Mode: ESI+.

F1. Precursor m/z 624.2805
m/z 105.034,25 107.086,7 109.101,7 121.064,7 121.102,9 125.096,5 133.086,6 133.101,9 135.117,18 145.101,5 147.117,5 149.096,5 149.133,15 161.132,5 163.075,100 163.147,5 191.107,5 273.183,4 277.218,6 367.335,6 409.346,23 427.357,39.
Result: By mass alone: 149.133 C11H17+, 135.117 C10H15+, 133.101 C10H13+, 109.101 C8H13+, 107.086 C8H11+. RT = 385 s

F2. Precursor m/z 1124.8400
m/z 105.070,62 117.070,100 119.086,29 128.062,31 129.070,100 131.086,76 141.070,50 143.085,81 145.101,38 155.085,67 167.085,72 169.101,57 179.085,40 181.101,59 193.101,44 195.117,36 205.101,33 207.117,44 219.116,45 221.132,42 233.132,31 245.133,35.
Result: By mass alone: 155.085 C12H11+, 143.085 C11H11+, 131.086 C10H11+, 129.070 C10H9+, 117.070 C9H9+. RT = 393 s

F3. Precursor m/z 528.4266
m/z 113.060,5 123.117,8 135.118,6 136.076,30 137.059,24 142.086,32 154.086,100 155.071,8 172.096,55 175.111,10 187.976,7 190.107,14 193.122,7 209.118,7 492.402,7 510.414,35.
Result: By mass alone: 155.071 C8H11O3+, 154.086 C8H12NO2+, 142.086 C7H12NO2+, 136.076 C8H10NO+, 123.117 C9H15+. RT = 403 s

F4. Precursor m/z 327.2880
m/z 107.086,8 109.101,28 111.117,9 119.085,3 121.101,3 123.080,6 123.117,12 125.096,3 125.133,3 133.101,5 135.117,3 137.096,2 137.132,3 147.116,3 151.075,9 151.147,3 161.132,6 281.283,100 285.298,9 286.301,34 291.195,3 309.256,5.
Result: By mass alone: 123.117 C9H15+, 123.080 C8H11O+, 111.117 C8H15+, 109.101 C8H13+, 107.086 C8H11+. RT = 421 s

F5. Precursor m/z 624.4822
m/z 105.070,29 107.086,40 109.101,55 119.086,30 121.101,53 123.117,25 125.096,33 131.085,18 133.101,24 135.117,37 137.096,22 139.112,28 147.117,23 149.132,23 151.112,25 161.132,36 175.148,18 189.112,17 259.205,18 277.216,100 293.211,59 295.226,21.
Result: By mass alone: 161.132 C12H17+, 135.117 C10H15+, 125.096 C8H13O+, 109.101 C8H13+, 107.086 C8H11+. RT = 423 s

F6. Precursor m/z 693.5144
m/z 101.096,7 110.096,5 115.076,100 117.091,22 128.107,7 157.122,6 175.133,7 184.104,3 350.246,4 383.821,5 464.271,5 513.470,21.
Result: By mass alone: 157.122 C9H17O2+, 128.107 C7H14NO+, 117.091 C6H13O2+, 115.076 C6H11O2+, 101.096 C6H13O+. RT = 444 s

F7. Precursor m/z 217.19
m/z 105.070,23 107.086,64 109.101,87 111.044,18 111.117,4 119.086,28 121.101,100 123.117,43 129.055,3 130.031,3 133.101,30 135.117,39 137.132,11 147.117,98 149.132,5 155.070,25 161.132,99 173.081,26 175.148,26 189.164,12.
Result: The ion at 109.101 would be the monomer if this is a proton-bound dimer. RT = 447 s

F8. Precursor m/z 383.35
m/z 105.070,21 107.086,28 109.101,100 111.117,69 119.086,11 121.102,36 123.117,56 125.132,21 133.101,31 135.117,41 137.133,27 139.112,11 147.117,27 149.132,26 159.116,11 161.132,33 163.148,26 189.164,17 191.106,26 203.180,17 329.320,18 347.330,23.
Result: By mass alone: 161.132 C12H17+, 135.117 C10H15+, 123.117 C9H15+, 111.117 C8H15+, 109.101 C8H13+. RT = 448 s

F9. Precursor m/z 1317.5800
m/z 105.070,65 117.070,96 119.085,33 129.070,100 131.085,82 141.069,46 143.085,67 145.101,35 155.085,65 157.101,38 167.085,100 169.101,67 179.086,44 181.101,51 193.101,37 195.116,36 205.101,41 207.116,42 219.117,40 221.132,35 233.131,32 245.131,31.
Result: By mass alone: 169.101 C13H13+, 143.085 C11H11+, 131.085 C10H11+, 129.070 C10H9+, 117.070 C9H9+. RT = 450 s

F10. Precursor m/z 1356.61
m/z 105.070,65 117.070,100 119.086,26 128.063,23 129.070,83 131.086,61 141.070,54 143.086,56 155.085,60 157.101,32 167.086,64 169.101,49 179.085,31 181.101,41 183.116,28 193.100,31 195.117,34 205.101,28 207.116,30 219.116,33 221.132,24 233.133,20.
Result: By mass alone: 155.085 C12H11+, 131.086 C10H11+, 129.070 C10H9+, 117.070 C9H9+, 105.070 C8H9+. RT = 450 s

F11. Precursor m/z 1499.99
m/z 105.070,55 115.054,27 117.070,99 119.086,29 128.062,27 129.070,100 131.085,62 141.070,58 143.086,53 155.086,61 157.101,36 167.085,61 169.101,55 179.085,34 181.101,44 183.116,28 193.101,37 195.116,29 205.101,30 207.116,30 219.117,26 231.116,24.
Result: By mass alone: 155.086 C12H11+, 141.070 C11H9+, 131.085 C10H11+, 129.070 C10H9+, 117.070 C9H9+. RT = 453 s

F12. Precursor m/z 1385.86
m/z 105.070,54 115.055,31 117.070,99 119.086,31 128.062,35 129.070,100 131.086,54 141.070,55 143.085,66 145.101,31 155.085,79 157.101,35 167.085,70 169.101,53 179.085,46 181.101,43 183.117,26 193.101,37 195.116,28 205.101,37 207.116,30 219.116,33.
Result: By mass alone: 155.085 C12H11+, 143.085 C11H11+, 141.070 C11H9+, 129.070 C10H9+, 117.070 C9H9+. RT = 455 s

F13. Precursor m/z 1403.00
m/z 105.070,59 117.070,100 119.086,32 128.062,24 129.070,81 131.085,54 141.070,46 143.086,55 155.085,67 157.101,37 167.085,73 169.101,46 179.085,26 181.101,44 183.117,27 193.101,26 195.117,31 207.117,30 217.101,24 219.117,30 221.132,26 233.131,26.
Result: By mass alone: 155.085 C12H11+, 143.086 C11H11+, 129.070 C10H9+, 117.070 C9H9+, 105.070 C8H9+. RT = 457 s

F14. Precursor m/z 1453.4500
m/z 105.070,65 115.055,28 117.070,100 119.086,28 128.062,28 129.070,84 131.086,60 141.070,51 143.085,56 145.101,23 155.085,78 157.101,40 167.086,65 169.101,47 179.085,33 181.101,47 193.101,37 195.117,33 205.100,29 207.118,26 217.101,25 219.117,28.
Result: By mass alone: 155.085 C12H11+, 131.086 C10H11+, 129.070 C10H9+, 117.070 C9H9+, 105.070 C8H9+. RT = 457 s

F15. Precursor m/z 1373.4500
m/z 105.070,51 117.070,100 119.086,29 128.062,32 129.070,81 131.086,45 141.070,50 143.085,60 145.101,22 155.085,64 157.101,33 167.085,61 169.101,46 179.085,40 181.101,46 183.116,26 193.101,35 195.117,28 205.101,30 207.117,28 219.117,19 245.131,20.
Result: By mass alone: 155.085 C12H11+, 143.085 C11H11+, 129.070 C10H9+, 117.070 C9H9+, 105.070 C8H9+. RT = 458 s

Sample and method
Organisms in the study include: Homo sapiens, Felis catus
Acquired on: qExactive
Method: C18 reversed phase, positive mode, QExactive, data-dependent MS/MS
Extract: 70% methanol swab extract
Project: Fermentation Festival Samples GNPS
Repository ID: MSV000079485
